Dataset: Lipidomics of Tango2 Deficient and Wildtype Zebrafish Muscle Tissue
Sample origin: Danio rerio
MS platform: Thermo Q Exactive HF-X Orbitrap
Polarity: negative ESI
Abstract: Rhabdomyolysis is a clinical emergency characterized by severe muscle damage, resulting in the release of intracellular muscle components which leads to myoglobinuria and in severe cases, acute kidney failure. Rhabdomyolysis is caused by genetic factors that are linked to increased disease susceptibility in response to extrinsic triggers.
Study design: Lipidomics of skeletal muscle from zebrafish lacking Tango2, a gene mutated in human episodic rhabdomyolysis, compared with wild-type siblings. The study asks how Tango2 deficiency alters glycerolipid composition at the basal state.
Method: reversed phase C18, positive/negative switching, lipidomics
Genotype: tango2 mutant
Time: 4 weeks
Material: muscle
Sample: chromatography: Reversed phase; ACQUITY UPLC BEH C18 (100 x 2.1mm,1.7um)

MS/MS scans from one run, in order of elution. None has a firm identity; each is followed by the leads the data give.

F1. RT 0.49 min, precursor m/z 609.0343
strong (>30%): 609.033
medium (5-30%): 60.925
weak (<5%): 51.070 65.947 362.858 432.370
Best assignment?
Likely inorganic or metal-containing ion. (p = 0.65)

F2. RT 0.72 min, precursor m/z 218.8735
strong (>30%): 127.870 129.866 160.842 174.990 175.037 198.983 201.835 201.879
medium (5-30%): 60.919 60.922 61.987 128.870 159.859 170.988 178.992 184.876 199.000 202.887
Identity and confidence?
Likely inorganic or metal-containing ion. (p = 0.80) The spectrum may be mixed.

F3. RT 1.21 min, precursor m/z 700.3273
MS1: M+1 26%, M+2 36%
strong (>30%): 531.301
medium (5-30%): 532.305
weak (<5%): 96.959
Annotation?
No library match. Candidate ion formulas, none certain: C44H46NO7-, score 0.11.
